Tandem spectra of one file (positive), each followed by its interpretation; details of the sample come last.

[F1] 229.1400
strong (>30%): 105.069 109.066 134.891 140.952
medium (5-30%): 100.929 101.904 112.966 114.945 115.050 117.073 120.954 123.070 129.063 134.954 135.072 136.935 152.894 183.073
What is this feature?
No confident formula. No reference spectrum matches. It comes off at 13.7 min.

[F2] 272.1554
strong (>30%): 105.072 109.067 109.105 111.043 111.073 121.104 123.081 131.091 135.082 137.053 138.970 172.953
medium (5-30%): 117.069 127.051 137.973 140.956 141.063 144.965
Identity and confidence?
No confident formula. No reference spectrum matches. It comes off at 12.7 min.

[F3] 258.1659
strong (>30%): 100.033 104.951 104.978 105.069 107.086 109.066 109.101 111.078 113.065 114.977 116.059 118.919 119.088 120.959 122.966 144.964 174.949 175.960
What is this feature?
No confident formula. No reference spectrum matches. It comes off at 13.6 min.

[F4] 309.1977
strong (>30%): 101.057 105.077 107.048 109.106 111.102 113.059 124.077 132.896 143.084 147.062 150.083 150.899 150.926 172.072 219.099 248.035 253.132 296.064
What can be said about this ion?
No confident formula. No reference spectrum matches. It comes off at 11.7 min.

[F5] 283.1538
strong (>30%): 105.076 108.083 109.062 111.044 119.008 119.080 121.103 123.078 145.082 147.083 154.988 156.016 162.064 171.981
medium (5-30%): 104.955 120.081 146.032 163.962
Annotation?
By mass alone: 120.081 C8H10N+, 111.044 C6H7O2+. No confident formula. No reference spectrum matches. It comes off at 11.8 min.

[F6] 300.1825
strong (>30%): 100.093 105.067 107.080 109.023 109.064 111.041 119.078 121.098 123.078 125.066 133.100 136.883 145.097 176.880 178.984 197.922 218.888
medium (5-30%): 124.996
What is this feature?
No confident formula. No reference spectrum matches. It comes off at 12.3 min.

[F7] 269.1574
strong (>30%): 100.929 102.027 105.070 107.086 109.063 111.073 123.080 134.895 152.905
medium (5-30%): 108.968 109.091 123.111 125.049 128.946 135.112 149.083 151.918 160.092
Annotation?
Best ion formula, uncertain: C15H25O2S+. Some main peaks are unassigned, so the spectrum may be mixed. It comes off at 13.7 min.

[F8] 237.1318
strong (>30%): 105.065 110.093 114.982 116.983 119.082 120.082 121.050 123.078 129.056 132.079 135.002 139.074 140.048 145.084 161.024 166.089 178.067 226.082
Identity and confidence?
By mass alone: 121.050 C4H9O4+, 119.082 C4H11N2O2+. No confident formula. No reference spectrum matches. It comes off at 10.7 min.

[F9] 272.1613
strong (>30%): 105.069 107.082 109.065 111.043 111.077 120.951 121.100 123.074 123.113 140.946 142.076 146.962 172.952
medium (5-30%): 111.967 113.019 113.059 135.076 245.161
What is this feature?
By mass alone: 109.065 C7H9O+. No confident formula. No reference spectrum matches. It comes off at 11.0 min.

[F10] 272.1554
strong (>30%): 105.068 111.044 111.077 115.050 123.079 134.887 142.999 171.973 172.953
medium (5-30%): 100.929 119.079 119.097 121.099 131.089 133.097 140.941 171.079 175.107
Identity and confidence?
No confident formula. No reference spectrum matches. It comes off at 10.4 min.

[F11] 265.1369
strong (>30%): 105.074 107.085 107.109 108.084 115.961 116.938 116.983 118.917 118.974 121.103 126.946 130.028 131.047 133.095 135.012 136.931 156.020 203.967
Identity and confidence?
Precursor loses C5H8O4 to 133.095. No confident formula. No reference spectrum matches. It comes off at 12.4 min.

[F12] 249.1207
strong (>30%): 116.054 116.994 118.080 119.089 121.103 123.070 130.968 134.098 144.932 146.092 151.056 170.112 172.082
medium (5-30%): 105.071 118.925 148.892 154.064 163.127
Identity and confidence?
By mass alone: 146.092 C5H12N3O2+. No confident formula. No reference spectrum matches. It comes off at 12.2 min.

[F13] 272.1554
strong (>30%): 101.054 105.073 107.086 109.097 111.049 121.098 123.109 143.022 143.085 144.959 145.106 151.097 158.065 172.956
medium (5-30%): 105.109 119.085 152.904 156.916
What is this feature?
By mass alone: 151.097 C7H11N4+. No confident formula. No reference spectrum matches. It comes off at 11.7 min.

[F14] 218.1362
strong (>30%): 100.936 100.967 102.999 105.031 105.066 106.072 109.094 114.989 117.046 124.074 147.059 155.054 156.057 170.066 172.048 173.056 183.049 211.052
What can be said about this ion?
No confident formula. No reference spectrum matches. It comes off at 10.4 min.

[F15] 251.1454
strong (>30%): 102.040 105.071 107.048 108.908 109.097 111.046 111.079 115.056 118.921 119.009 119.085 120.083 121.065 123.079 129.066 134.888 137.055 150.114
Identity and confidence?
By mass alone: 121.065 C8H9O+, 119.085 C9H11+. No confident formula. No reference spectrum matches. It comes off at 12.8 min.

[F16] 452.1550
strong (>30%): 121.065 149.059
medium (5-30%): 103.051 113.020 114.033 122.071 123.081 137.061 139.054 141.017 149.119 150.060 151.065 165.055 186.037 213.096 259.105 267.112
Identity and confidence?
By mass alone: 121.065 C8H9O+, 103.051 C3H7N2O2+. No confident formula. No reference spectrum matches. It comes off at 11.5 min.

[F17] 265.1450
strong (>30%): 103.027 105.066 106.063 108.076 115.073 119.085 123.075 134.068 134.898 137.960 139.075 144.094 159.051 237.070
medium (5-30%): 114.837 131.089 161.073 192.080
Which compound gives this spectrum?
By mass alone: 119.085 C9H11+. No confident formula. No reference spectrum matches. It comes off at 13.1 min.

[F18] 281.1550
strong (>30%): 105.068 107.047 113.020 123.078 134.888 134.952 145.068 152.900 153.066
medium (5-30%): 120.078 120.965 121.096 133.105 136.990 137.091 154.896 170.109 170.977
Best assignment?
No confident formula. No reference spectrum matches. It comes off at 11.7 min.

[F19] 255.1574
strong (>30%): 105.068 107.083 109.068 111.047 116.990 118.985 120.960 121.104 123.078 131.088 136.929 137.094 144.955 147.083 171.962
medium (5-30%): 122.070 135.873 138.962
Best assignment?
Best ion formula, uncertain: C12H24NaO4+. Some main peaks are unassigned, so the spectrum may be mixed. It comes off at 11.3 min.

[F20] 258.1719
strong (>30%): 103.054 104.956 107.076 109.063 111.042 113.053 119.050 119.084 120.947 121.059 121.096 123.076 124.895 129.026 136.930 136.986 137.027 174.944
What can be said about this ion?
No confident formula. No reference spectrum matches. It comes off at 11.6 min.

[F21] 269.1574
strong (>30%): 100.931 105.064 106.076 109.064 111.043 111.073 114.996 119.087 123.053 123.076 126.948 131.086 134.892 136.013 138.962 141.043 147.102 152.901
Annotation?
No confident formula. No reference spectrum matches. It comes off at 11.0 min.

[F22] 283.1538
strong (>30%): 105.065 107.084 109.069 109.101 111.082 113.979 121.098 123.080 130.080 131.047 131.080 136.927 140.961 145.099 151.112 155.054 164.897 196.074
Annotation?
Best ion formula, uncertain: C15H23O5+. This scan alone may not settle the call. Some main peaks are unassigned, so the spectrum may be mixed. It comes off at 12.8 min.

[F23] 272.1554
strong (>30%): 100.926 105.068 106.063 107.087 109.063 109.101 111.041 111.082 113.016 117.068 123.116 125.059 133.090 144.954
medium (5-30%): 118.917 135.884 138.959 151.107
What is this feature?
No confident formula. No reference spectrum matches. It comes off at 13.9 min.

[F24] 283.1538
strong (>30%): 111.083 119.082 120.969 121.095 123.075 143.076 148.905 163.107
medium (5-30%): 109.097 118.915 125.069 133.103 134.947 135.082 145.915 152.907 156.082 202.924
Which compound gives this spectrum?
Best ion formula, uncertain: C15H23O5+. This scan alone may not settle the call. Some main peaks are unassigned, so the spectrum may be mixed. It comes off at 10.1 min.

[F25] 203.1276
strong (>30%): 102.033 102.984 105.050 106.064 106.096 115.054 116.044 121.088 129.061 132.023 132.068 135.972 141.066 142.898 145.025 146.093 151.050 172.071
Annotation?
By mass alone: 146.093 C5H12N3O2+, 102.033 C7H4N+. No confident formula. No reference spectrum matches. It comes off at 12.2 min.

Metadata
Listed for the study as a whole: rat, mouse
MS platform: 6530 QTOF/MS
Preparation in this study: Plasma samples from orally dosed animals analysed by LC-MS/MS on an Agilent 6530 QTOF.
Time: 1 h
Material: plasma
Data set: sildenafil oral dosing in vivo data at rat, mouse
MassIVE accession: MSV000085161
